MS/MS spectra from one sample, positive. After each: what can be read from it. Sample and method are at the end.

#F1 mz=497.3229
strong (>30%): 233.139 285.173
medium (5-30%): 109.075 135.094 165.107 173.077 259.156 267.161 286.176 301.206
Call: By mass alone: 109.075 C6H9N2+. No confident formula. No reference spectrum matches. RT 4.4 min.

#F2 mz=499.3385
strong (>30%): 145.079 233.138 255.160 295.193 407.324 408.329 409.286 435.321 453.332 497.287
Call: Losses from the precursor: CH2O2 to 453.332, CH2O2 + H2O to 435.321. No confident formula. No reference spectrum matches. RT 5.3 min.

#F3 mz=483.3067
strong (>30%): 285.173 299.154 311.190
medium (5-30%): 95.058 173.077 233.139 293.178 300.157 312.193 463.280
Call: No confident formula. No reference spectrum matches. RT 4.5 min.

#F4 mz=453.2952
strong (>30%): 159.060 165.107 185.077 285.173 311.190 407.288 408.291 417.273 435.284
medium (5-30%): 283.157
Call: Losses from the precursor: H2O to 435.284, 2 H2O to 417.273, CH2O2 to 407.288. No confident formula. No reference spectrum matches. RT 4.9 min.

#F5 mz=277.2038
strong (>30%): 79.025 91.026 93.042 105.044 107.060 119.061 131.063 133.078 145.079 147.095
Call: No confident formula. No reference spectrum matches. RT 4.3 min.

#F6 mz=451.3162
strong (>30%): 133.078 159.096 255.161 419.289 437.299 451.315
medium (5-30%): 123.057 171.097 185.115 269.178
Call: Losses from the precursor: CH4O to 419.289. No confident formula. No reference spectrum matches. RT 5.7 min.

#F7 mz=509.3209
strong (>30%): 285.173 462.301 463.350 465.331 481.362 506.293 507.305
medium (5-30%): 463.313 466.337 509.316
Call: Losses from the precursor: CO2 to 465.331, CH2O2 to 463.313. No confident formula. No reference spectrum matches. RT 5.3 min.

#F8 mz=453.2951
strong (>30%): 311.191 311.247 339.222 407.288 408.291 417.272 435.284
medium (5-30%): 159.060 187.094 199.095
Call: Losses from the precursor: H2O to 435.284, 2 H2O to 417.272, CH2O2 to 407.288. No confident formula. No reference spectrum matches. RT 4.7 min.

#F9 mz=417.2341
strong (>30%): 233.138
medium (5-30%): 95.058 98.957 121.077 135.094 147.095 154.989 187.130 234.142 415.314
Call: No confident formula. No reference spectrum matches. RT 5.1 min.

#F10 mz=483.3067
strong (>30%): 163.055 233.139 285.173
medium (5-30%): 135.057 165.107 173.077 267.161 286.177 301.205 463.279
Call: No confident formula. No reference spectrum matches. RT 4.4 min.

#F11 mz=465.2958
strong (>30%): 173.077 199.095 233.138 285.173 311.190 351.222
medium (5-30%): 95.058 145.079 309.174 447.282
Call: No confident formula. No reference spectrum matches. RT 4.5 min.

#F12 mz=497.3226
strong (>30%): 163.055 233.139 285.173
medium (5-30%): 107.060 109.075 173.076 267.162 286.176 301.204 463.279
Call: By mass alone: 107.060 C6H7N2+. No confident formula. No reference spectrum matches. RT 4.4 min.

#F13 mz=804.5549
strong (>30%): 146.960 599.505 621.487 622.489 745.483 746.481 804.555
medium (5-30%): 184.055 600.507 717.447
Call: A weak lead: PC 36:4, C44H80NO8P, [M+Na]+. A better scan would help confirm this. RT 6.1 min.
Peak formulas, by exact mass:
m/z 804.555 C44H80NNaO8P+ precursor
m/z 717.447 C39H67NaO8P+ loss of C5H13N
m/z 600.507 C33H72NNaO4P+
m/z 599.505 C39H67O4+

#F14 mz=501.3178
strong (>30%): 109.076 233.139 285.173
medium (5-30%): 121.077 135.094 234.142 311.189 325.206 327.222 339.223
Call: By mass alone: 109.076 C6H9N2+. No confident formula. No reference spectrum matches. RT 4.7 min.

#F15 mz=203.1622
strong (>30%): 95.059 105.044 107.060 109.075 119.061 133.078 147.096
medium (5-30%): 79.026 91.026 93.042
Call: No confident formula. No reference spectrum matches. RT 4.4 min.

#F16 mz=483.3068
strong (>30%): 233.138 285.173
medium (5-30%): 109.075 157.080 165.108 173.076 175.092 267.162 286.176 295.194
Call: By mass alone: 109.075 C6H9N2+. No confident formula. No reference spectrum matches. RT 4.5 min.

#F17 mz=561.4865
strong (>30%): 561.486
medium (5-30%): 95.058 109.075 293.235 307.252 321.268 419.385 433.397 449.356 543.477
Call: Losses from the precursor: H2O to 543.477. No confident formula. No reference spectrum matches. RT 5.3 min.

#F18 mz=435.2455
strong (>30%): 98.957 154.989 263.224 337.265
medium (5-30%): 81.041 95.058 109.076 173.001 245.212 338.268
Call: By mass alone: 109.076 C6H9N2+. No confident formula. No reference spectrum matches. RT 5.1 min.

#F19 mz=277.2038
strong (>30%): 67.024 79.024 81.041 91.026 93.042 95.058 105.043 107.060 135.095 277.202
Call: No confident formula. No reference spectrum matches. RT 5.2 min.

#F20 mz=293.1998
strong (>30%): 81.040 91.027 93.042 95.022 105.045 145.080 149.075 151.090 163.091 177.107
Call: By mass alone: 105.045 C6H5N2+. No confident formula. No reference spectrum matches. RT 4.3 min.

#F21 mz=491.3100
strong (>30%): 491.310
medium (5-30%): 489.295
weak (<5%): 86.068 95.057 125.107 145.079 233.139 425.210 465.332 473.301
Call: Ion formula probably C25H44N2NaO6+. RT 5.7 min.

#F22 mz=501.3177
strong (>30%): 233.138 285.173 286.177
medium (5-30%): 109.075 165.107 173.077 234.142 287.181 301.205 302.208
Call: By mass alone: 109.075 C6H9N2+. No confident formula. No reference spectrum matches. RT 4.4 min.

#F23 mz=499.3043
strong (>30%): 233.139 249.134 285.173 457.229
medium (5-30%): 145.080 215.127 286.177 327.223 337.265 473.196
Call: No confident formula. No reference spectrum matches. RT 4.8 min.

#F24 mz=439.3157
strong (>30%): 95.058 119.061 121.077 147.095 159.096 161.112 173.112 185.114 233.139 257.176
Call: No confident formula. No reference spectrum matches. RT 5.5 min.

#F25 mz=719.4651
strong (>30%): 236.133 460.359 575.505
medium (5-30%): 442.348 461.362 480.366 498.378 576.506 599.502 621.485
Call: Ion formula probably C39H69NaO8P+. Class: Glycerophospholipids. A better scan would help confirm this. RT 6.1 min.
Peak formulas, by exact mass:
m/z 621.485 C39H66NaO4+ loss of H3PO4
m/z 599.502 C37H68NaO4+ loss of C2HO4P
m/z 575.505 C37H67O4+ loss of C2H2NaO4P

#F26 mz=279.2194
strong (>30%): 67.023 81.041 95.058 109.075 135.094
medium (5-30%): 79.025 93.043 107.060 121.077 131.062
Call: No confident formula. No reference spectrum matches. RT 5.0 min.

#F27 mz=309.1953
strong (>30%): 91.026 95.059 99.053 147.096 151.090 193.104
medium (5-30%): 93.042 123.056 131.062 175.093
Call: No confident formula. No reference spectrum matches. RT 4.7 min.

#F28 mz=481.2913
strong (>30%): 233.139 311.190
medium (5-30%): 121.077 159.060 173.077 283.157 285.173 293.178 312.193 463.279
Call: Losses from the precursor: H2O to 463.279. No confident formula. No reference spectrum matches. RT 4.5 min.

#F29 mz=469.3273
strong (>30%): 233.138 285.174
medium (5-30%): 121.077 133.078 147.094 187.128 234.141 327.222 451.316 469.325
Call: Losses from the precursor: H2O to 451.316. No confident formula. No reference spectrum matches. RT 6.1 min.

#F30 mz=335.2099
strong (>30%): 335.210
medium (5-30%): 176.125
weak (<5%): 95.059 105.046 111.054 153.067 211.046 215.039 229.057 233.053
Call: No confident formula. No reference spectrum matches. RT 4.6 min.

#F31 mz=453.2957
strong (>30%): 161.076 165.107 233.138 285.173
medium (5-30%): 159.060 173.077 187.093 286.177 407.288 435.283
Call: Losses from the precursor: H2O to 435.283, CH2O2 to 407.288. No confident formula. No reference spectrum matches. RT 5.3 min.

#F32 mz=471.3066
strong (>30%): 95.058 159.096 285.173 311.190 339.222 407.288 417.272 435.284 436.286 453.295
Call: Losses from the precursor: H2O to 453.295, 2 H2O to 435.284, 3 H2O to 417.272, CH2O2 + H2O to 407.288. No confident formula. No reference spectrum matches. RT 4.7 min.

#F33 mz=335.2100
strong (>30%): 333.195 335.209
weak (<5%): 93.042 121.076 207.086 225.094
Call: Candidate ion formulas, none certain: C15H32N2O4P+, score 0.08. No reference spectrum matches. RT 4.5 min.

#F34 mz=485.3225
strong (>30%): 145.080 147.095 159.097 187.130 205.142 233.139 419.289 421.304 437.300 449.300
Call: Losses from the precursor: 2 H2O to 449.300, CH2O2 + H2O to 421.304. No confident formula. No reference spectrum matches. RT 5.0 min.

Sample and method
Source given for the study: Several mushrooms species
MS platform: impact HD
This injection: extract: methanol; setting: wild collected, mushroom festival, rural; material: mushroom fruiting body tissue
Study: Mount Pisgah Mushrooms 2019 Samples
Accession: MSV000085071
